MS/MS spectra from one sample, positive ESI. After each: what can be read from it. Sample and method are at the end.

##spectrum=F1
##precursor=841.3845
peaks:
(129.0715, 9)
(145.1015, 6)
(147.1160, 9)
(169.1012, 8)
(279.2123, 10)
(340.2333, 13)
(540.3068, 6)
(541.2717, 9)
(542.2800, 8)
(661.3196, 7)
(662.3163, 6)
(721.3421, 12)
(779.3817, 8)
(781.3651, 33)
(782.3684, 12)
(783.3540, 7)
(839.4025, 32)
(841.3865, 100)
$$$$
Best ion formula, uncertain: C39H62NaO18+. This ion alone may not settle the call. Eluted at 6.0 min.

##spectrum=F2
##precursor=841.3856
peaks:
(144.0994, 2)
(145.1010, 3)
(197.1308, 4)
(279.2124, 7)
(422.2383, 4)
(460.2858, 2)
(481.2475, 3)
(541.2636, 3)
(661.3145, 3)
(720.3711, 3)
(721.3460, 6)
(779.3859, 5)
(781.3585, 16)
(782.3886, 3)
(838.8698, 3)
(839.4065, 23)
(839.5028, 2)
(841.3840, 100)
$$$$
Best ion formula, uncertain: C39H62NaO18+. This ion alone may not settle the call. Eluted at 6.0 min.

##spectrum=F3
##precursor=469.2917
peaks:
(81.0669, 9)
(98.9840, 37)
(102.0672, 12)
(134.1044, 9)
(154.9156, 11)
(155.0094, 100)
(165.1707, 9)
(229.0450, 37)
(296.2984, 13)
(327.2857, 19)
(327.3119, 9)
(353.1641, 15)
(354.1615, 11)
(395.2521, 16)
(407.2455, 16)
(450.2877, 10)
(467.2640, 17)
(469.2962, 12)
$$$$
Best ion formula, uncertain: C22H46O8P+. This scan alone may not settle the call. Eluted at 6.0 min.

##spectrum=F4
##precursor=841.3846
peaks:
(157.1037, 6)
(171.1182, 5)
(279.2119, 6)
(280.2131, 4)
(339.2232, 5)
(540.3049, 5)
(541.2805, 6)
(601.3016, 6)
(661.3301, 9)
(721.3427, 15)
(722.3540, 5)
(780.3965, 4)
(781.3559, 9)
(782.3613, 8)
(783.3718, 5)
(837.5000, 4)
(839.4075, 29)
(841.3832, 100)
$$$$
Best ion formula, uncertain: C39H62NaO18+. This ion alone may not settle the call. Eluted at 6.0 min.

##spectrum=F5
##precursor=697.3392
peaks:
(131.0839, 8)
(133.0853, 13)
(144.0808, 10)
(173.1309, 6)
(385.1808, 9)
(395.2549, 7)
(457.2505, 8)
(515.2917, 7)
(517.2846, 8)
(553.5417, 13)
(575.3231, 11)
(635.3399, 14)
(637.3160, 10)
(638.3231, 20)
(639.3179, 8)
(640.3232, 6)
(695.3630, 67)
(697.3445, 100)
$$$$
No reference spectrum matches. No confident formula. Precursor loses C2H4O2 to 637.3160. Low-mass fragments fit 144.0808 C10H10N+, 133.0853 C6H13O3+. Possible markers: 133.0853 (polyethylene glycol unit). Eluted at 6.0 min.

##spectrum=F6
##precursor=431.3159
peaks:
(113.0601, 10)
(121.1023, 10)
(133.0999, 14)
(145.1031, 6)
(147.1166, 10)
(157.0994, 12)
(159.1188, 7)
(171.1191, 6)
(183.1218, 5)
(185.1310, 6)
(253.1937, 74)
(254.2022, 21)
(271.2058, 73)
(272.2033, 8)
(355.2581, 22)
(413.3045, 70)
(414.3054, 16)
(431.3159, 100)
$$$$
Composition C27H43O4+; not identified further. This scan alone may not settle the call. Eluted at 6.1 min.
Peaks:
431.3159 = C27H43O4+ (precursor)
413.3045 = C27H41O3+ loss of H2O
271.2058 = C19H27O+
254.2022 = C19H26+•
147.1166 = C11H15+
113.0601 = C6H9O2+

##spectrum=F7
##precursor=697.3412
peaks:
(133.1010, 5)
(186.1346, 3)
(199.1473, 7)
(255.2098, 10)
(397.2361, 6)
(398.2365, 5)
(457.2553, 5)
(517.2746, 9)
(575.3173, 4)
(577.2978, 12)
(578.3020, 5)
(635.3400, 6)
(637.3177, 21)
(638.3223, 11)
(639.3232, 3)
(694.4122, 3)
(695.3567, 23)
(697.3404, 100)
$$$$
Best ion formula, uncertain: C33H54NaO14+. This scan alone may not settle the call. Eluted at 6.1 min.

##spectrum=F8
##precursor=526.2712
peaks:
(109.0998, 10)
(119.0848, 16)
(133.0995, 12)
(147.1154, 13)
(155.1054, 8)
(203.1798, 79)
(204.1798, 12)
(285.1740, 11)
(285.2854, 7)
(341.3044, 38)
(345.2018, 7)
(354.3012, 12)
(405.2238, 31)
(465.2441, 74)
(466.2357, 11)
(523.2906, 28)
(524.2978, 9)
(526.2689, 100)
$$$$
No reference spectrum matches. No confident formula. Eluted at 6.1 min.

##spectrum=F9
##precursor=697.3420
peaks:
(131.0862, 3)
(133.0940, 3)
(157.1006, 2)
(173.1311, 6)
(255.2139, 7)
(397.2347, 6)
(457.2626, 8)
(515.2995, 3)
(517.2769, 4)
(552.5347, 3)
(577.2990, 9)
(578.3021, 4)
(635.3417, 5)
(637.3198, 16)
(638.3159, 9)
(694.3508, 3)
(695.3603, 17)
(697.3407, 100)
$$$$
Best ion formula, uncertain: C33H54NaO14+. This scan alone may not settle the call. Eluted at 6.1 min.

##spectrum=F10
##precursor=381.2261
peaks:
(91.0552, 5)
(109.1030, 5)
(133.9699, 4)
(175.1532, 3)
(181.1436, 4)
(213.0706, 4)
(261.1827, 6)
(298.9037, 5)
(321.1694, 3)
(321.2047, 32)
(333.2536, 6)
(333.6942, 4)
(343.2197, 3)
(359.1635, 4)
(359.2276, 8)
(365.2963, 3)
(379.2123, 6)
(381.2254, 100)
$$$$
Best ion formula, uncertain: C19H34NaO6+. This scan alone may not settle the call. Eluted at 6.1 min.

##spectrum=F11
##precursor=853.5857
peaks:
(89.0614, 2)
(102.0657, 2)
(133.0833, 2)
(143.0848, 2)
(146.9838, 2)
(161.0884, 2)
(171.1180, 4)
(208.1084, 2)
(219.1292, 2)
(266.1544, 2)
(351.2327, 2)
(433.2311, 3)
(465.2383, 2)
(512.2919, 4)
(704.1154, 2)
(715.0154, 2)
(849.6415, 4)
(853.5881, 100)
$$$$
Best ion formula, uncertain: C42H86NaO15+. This ion alone may not settle the call. Eluted at 6.1 min.

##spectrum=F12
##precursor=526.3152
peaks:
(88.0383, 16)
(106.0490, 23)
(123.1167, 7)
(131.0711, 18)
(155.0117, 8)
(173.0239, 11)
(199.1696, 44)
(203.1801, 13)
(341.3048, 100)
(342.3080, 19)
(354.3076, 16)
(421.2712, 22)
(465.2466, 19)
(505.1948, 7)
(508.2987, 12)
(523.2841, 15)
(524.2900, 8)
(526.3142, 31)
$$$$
Tentatively the lipid LPS 18:0 (C24H48NO9P, [M+H]+). Eluted at 6.1 min.
Peaks:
526.3142 = C24H49NO9P+ (precursor)
421.2712 = C21H42O6P+
341.3048 = C21H41O3+
203.1801 = C15H23+
199.1696 = C12H23O2+
131.0711 = C6H11O3+
123.1167 = C9H15+
106.0490 = C3H8NO3+
88.0383 = C3H6NO2+

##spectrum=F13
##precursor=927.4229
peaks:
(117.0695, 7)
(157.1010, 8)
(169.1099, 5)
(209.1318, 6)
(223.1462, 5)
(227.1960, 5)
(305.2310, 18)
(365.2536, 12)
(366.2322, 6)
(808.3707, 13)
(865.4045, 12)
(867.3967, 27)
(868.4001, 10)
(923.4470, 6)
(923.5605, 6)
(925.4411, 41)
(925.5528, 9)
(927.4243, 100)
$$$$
Best ion formula, uncertain: C43H68NaO20+. This scan alone may not settle the call. Eluted at 6.1 min.
Peaks:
927.4243 = C43H68NaO20+ (precursor)
867.3967 = C41H64NaO18+ loss of C2H4O2
365.2536 = C18H37O7+
305.2310 = C16H33O5+
209.1318 = C16H17+
157.1010 = C12H13+
117.0695 = C9H9+

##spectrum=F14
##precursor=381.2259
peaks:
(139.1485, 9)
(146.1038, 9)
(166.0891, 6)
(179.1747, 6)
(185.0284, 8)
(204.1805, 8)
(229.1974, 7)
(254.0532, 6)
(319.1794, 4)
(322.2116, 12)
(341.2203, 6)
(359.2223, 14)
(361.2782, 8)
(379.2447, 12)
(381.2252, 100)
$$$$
Best ion formula, uncertain: C19H34NaO6+. This scan alone may not settle the call. Eluted at 6.1 min.

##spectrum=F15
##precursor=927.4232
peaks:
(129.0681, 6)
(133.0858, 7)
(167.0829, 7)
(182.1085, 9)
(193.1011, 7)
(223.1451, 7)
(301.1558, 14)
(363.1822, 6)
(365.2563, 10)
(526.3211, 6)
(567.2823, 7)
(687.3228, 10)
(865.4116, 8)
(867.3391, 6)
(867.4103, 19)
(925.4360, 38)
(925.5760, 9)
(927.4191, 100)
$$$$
Best ion formula, uncertain: C43H68NaO20+. This scan alone may not settle the call. Eluted at 6.1 min.

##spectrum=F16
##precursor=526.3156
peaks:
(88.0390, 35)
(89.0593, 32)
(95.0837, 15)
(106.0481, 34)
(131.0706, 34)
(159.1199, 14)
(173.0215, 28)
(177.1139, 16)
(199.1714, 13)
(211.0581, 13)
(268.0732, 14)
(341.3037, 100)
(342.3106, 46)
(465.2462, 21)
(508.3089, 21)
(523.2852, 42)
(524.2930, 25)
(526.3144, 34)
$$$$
Composition C24H49NO9P+; not identified further. This scan alone may not settle the call. Eluted at 6.1 min.

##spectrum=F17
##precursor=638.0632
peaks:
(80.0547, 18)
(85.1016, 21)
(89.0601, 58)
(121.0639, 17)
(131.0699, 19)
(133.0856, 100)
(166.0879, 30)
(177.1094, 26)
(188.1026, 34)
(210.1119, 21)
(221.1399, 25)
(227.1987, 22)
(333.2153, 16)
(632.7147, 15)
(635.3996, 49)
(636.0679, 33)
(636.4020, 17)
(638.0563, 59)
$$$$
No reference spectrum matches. No confident formula. Low-mass fragments fit 133.0856 C6H13O3+, 131.0699 C6H11O3+, 89.0601 C4H9O2+. Possible markers: 133.0856 (polyethylene glycol unit), 89.0601 (polyethylene glycol unit). Eluted at 6.1 min.

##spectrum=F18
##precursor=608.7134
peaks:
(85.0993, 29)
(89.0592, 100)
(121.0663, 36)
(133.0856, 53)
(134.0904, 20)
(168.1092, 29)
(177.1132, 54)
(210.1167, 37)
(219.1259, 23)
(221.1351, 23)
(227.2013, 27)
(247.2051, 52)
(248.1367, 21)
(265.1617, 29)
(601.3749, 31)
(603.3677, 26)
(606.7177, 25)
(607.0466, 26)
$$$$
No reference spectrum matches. No confident formula. Low-mass fragments fit 133.0856 C6H13O3+, 89.0592 C4H9O2+. Possible markers: 133.0856 (polyethylene glycol unit), 89.0592 (polyethylene glycol unit). Eluted at 6.1 min.

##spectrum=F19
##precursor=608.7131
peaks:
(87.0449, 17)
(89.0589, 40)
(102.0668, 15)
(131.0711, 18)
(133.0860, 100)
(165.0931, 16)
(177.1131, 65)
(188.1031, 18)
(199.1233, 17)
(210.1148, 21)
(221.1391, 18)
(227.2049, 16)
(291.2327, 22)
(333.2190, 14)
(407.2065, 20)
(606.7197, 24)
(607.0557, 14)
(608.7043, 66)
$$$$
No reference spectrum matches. No confident formula. Low-mass fragments fit 133.0860 C6H13O3+. Possible markers: 133.0860 (polyethylene glycol unit). Eluted at 6.2 min.

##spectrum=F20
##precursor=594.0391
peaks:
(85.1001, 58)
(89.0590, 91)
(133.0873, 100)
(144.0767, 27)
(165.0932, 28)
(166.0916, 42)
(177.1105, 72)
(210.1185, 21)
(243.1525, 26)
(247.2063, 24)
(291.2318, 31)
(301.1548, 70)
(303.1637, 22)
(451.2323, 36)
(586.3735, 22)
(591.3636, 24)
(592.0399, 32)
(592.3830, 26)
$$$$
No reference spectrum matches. No confident formula. Low-mass fragments fit 144.0767 C5H10N3O2+. Eluted at 6.2 min.

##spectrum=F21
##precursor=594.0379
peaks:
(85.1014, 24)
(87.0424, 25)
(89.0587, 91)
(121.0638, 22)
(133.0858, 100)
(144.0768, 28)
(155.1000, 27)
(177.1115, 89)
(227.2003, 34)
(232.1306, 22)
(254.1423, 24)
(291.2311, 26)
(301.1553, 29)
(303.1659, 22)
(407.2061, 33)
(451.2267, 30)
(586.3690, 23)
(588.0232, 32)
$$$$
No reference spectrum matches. No confident formula. Low-mass fragments fit 144.0768 C5H10N3O2+, 133.0858 C6H13O3+, 85.1014 C6H13+. Possible markers: 133.0858 (polyethylene glycol unit). Eluted at 6.2 min.

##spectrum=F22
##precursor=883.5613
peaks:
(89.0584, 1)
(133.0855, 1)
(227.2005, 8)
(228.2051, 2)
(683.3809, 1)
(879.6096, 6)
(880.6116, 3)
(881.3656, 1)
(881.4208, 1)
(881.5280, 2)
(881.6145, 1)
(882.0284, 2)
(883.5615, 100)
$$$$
Tentatively CCCCCCCCCCCC(=O)OCCOCCOCCOCCOCCOCCOCCOCCOCCOCCOCCOCCOCCOCCOCCO or a related isomer (C42H84O17, [M+Na]+). Eluted at 6.2 min.

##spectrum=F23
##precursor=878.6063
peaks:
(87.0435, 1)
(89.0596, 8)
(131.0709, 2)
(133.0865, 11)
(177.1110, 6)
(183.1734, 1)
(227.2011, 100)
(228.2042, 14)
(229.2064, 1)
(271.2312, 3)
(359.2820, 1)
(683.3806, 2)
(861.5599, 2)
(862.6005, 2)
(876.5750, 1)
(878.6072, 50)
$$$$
Likely CCCCCCCCCCCC(=O)OCCOCCOCCOCCOCCOCCOCCOCCOCCOCCOCCOCCOCCOCCOCCO or a close isomer (C42H84O17, [M+NH4]+). Class: Fatty Acyls. Eluted at 6.2 min.
Peaks:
878.6072 = C42H88NO17+ (precursor)
227.2011 = C14H27O2+
177.1110 = C8H17O4+
133.0865 = C6H13O3+
89.0596 = C4H9O2+
Possible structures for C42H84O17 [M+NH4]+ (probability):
CCCCCCCCCCCC(=O)OCCOCCOCCOCCOCCOCCOCCOCCOCCOCCOCCOCCOCCOCCOCCO, p=76%
other, p=24%

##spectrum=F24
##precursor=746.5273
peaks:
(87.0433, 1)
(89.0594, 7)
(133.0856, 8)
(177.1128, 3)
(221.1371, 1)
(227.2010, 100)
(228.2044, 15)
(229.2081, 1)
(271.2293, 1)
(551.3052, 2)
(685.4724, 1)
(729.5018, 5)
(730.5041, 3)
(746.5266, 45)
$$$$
Likely CCCCCCCCCCCC(=O)OCCOCCOCCOCCOCCOCCOCCOCCOCCOCCOCCOCCO or a close isomer (C36H72O14, [M+NH4]+). Class: Fatty Acyls. Eluted at 6.2 min.
Peaks:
746.5266 = C36H76NO14+ (precursor)
227.2010 = C14H27O2+
133.0856 = C6H13O3+
89.0594 = C4H9O2+
Possible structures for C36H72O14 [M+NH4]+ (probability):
CCCCCCCCCCCC(=O)OCCOCCOCCOCCOCCOCCOCCOCCOCCOCCOCCOCCO, p=72%
other, p=28%

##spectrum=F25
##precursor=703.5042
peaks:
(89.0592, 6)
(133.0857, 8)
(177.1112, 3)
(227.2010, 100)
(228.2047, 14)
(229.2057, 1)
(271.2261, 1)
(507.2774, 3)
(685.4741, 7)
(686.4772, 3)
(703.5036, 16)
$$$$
Ion C34H72NO13+, likely [M+NH4]+ of C34H68O13; structure open. The selected precursor is its M+1 isotope peak. Eluted at 6.2 min.

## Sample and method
Organism: Homo sapiens
Mass spectrometer: maXis impact HD
Material: stool (fecal swab)
Extract: 90% ethanol-water
Method: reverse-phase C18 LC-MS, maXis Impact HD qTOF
Study: American Gut Phase 1 - Metabolomics
